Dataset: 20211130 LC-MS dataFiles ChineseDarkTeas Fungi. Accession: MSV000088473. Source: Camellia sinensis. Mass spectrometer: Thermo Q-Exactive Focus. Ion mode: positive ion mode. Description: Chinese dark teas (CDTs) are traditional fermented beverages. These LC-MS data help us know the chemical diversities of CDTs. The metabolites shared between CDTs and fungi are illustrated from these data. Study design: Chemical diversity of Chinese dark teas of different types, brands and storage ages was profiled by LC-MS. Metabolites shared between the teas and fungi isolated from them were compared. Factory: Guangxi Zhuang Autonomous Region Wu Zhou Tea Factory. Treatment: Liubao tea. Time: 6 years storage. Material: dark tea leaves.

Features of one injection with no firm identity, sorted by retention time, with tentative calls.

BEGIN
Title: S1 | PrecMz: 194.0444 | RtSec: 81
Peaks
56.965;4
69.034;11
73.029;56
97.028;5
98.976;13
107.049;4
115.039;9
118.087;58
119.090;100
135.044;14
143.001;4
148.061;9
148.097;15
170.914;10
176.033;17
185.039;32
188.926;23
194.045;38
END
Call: Neutral losses: H2O to 176.033. By mass alone: 115.039 C5H7O3+, 97.028 C5H5O2+, 73.029 C3H5O2+, 69.034 C4H5O+.

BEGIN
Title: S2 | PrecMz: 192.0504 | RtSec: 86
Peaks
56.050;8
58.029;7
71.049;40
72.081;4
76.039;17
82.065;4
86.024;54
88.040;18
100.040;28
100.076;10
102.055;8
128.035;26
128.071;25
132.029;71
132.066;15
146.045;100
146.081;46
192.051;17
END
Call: Tentatively 2-(carboxymethylamino)butanedioic acid, O=C(O)CNC(CC(=O)O)C(=O)O (C6H9NO6, [M+H]+). Class: Carboxylic acids and derivatives. (p = 0.52).
Assigned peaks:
56.050 = C3H6N+ loss of C3H4O6
58.029 = C2H4NO+ loss of C4H6O5
71.049 = C4H7O+ loss of C2H3NO5
76.039 = C2H6NO2+ loss of C4H4O4
86.024 = C3H4NO2+ loss of C3H6O4
88.040 = C3H6NO2+ loss of C3H4O4
100.040 = C4H6NO2+ loss of C2H4O4
102.055 = C4H8NO2+ loss of C2H2O4
128.035 = C5H6NO3+ loss of CH2O2 + H2O
132.029 = C4H6NO4+ loss of C2H4O2
146.045 = C5H8NO4+ loss of CH2O2
192.051 = precursor
Candidates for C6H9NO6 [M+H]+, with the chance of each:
2-(carboxymethylamino)butanedioic acid, O=C(O)CNC(CC(=O)O)C(=O)O 52%
other 48%

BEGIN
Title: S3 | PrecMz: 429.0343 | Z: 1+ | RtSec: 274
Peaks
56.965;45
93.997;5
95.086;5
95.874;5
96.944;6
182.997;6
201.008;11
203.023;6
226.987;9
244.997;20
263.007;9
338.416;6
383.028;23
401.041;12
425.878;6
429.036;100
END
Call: Likely calcium adduct ion: CaC15H17O12+. (p = 0.64)

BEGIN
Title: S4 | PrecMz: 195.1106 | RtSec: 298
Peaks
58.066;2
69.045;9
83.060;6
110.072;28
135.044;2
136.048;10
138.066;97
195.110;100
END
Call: Ion formula C8H16N2NaO2+; adduct and structure open. This ion alone may not settle the call.

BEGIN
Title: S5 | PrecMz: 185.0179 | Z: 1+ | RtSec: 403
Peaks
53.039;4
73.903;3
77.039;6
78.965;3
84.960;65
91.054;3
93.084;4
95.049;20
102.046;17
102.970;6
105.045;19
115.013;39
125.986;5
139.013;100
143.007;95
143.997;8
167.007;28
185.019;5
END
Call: Ion formula C9H8ClO2+; adduct and structure open. What was isolated is the M+2 isotope of that ion.

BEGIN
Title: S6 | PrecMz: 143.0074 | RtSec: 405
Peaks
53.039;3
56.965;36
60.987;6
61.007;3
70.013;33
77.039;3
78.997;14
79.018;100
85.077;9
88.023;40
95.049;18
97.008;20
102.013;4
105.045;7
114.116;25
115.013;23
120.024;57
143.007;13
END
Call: Neutral losses: CO to 115.013.

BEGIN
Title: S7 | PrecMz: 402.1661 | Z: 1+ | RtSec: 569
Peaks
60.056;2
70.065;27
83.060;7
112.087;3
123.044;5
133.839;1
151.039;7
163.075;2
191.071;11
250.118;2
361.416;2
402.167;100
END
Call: By mass alone: 123.044 C7H7O2+, 112.087 C5H10N3+, 83.060 C4H7N2+, 70.065 C4H8N+. Often a marker: 70.065 (proline immonium); isomers are possible.

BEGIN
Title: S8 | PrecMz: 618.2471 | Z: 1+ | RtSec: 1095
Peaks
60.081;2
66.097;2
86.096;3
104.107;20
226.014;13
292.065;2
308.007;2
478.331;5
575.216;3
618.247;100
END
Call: By mass alone: 104.107 C5H14NO+, 86.096 C5H12N+, 60.081 C3H10N+. Often a marker: 104.107 (choline), 86.096 (leucine or isoleucine immonium); isomers are possible.

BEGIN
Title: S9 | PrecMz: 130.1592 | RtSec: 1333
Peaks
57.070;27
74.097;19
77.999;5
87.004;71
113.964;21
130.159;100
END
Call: Ion formula C8H20N+; adduct and structure open.
